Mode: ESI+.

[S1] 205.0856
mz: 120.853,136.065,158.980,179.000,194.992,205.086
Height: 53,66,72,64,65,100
Tentative composition C12H13O3+. This scan alone may not settle the call. Retention 793 s.

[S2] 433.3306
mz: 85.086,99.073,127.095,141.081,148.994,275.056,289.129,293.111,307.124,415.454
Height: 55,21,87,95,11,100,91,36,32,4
Tentative composition C27H45O4+. This scan alone may not settle the call. Much of the strong signal is not assigned to this ion. Retention 860 s.

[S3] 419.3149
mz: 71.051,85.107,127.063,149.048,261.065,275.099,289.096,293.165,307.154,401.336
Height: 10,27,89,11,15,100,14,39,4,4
The ion is C26H43O4+. This scan alone may not settle the call. Much of the strong signal is not assigned to this ion. Retention 804 s.

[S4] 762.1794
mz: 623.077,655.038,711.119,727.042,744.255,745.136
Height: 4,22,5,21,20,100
Reads as siloxane background ion. This scan alone may not settle the call. Retention 890 s.

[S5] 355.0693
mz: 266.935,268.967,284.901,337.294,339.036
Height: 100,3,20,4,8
Reads as inorganic or metal-containing ion. Retention 916 s.

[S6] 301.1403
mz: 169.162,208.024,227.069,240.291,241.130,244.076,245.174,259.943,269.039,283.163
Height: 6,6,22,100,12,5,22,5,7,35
The ion is C16H22NaO4+. Another ion of the same compound would help confirm this. Retention 900 s.

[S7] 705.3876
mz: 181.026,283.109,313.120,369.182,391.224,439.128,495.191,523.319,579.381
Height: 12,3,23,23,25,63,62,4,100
Candidate ion formulas, none certain: C40H59NaO7P+, score 0.10. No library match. Retention 792 s.

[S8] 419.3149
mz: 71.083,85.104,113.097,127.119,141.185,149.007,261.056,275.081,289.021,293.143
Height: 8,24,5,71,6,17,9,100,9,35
The ion is C26H43O4+. This scan alone may not settle the call. Much of the strong signal is not assigned to this ion. Retention 825 s.

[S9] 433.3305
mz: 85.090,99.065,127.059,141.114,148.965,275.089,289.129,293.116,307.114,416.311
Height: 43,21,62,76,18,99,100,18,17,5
The ion is C27H45O4+. This scan alone may not settle the call. Much of the strong signal is not assigned to this ion. Retention 889 s.

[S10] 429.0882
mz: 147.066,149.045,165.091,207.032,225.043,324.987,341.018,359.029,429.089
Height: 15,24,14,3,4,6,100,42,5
Reads as siloxane background ion. Retention 913 s.

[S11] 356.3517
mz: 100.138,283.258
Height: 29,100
Tentative composition C22H46NO2+. Much of the strong signal is not assigned to this ion. Retention 821 s.

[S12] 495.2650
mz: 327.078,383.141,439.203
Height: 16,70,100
ann: C18H16O4P+,C22H24O4P+,C26H32O4P+ loss of C4H8
Tentatively tris(4-tert-butylphenyl) phosphate, CC(C)(C)c1ccc(OP(=O)(Oc2ccc(C(C)(C)C)cc2)Oc2ccc(C(C)(C)C)cc2)cc1 (C30H39O4P, [M+H]+). Retention 908 s.
Structure candidates for C30H39O4P [M+H]+, most likely first: tris(4-tert-butylphenyl) phosphate, CC(C)(C)c1ccc(OP(=O)(Oc2ccc(C(C)(C)C)cc2)Oc2ccc(C(C)(C)C)cc2)cc1, p=53% | Tris(tert-butylphenyl) phosphate, CC(C)(C)c1ccccc1OP(=O)(Oc1ccccc1C(C)(C)C)Oc1ccccc1C(C)(C)C, p=9% | tris[4-(2-methylpropyl)phenyl] phosphate, CC(C)Cc1ccc(OP(=O)(Oc2ccc(CC(C)C)cc2)Oc2ccc(CC(C)C)cc2)cc1, p=6% | something else, p=32%

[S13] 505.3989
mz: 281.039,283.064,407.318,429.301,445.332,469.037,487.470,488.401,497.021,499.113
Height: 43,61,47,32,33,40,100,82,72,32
Tentative composition C30H53N2O4+. This scan alone may not settle the call. Much of the strong signal is not assigned to this ion. Retention 911 s.

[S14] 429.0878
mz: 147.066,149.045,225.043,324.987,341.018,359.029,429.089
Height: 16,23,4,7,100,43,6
Reads as siloxane background ion. Retention 834 s.

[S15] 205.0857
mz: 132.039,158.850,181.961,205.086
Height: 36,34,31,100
Tentative composition C12H13O3+. Retention 918 s.

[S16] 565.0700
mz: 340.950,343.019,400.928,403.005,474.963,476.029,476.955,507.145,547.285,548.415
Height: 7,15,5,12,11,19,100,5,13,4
Reads as siloxane background ion. This scan alone may not settle the call. Retention 852 s.

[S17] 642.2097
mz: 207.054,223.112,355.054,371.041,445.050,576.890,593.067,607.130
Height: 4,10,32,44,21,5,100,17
Reads as siloxane background ion. This scan alone may not settle the call. Retention 797 s.

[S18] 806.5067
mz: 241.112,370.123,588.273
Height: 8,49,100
Tentative composition C48H69N3NaO6+. This scan alone may not settle the call. Retention 875 s.

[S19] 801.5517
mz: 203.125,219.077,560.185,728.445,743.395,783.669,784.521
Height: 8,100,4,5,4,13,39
ann: -,C11H11N2O3+,-,-,-,-,-
C48H73N4O6+; most likely C48H69N3O6 as [M+NH4]+. No structure assigned. Another ion of the same compound would help confirm this. Retention 886 s.

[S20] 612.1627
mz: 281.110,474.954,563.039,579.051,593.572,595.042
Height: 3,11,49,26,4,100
Reads as siloxane background ion. This scan alone may not settle the call. Retention 849 s.

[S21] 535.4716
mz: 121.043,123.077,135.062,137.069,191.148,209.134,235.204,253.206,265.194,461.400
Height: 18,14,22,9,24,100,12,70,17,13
The ion is C34H63O4+. This scan alone may not settle the call. Retention 841 s.

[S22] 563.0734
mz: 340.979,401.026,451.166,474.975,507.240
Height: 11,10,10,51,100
Reads as siloxane background ion. This scan alone may not settle the call. Retention 860 s.

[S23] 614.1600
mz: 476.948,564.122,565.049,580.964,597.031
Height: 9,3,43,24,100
Reads as siloxane background ion. This scan alone may not settle the call. Retention 850 s.

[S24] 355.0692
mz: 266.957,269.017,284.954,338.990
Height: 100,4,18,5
Reads as siloxane background ion. This scan alone may not settle the call. Retention 789 s.

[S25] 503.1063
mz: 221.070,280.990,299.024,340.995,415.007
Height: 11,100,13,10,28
Reads as siloxane background ion. This scan alone may not settle the call. Retention 835 s.

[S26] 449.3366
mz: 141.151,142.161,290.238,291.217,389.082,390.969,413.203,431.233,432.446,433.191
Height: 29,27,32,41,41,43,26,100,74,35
The ion is C26H45N2O4+. This scan alone may not settle the call. Much of the strong signal is not assigned to this ion. Retention 749 s.

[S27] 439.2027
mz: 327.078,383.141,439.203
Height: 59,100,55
ann: C18H16O4P+,C22H24O4P+ loss of C4H8,precursor
C26H32O4P+; most likely C26H31O4P as [M+H]+. No structure assigned. Retention 907 s.
Structure candidates for C26H31O4P [M+H]+, most likely first: bis(4-tert-butylphenyl) phenyl phosphate, CC(C)(C)c1ccc(OP(=O)(Oc2ccccc2)Oc2ccc(C(C)(C)C)cc2)cc1, p=30% | bis(2-tert-butylphenyl) phenyl phosphate, CC(C)(C)c1ccccc1OP(=O)(Oc1ccccc1)Oc1ccccc1C(C)(C)C, p=12% | (2,4-ditert-butylphenyl) diphenyl phosphate, CC(C)(C)c1ccc(OP(=O)(Oc2ccccc2)Oc2ccccc2)c(C(C)(C)C)c1, p=3% | something else, p=55%

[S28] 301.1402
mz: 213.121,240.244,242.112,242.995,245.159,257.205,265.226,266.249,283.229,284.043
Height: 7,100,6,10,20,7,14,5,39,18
The ion is C16H22NaO4+. Another ion of the same compound would help confirm this. Retention 858 s.

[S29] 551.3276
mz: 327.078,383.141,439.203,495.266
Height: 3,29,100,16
ann: -,C22H24O4P+,C26H32O4P+,C30H40O4P+ loss of C4H8
Tentatively bis(2,4-ditert-butylphenyl) phenyl phosphate, CC(C)(C)c1ccc(OP(=O)(Oc2ccccc2)Oc2ccc(C(C)(C)C)cc2C(C)(C)C)c(C(C)(C)C)c1 (C34H47O4P, [M+H]+). Retention 905 s.
Structure candidates for C34H47O4P [M+H]+, most likely first: bis(2,4-ditert-butylphenyl) phenyl phosphate, CC(C)(C)c1ccc(OP(=O)(Oc2ccccc2)Oc2ccc(C(C)(C)C)cc2C(C)(C)C)c(C(C)(C)C)c1, p=55% | something else, p=45%

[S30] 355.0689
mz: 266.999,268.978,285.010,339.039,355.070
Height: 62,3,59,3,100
Reads as siloxane background ion. Retention 833 s.

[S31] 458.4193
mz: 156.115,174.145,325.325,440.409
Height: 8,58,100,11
The ion is C27H56NO4+. This scan alone may not settle the call. Much of the strong signal is not assigned to this ion. Retention 878 s.

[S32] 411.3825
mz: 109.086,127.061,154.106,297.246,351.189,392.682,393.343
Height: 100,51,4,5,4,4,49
The ion is C26H51O3+. This scan alone may not settle the call. Much of the strong signal is not assigned to this ion. Retention 818 s.

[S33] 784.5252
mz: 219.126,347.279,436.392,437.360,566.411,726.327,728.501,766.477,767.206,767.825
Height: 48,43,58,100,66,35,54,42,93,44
Tentative composition C48H70N3O6+. Another ion of the same compound would help confirm this. Retention 868 s.

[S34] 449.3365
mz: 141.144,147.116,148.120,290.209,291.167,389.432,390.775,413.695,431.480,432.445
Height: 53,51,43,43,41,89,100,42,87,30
Tentative composition C26H45N2O4+. This scan alone may not settle the call. Much of the strong signal is not assigned to this ion. Retention 809 s.

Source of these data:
Acquired on: LTQ Velos ETD
Sample: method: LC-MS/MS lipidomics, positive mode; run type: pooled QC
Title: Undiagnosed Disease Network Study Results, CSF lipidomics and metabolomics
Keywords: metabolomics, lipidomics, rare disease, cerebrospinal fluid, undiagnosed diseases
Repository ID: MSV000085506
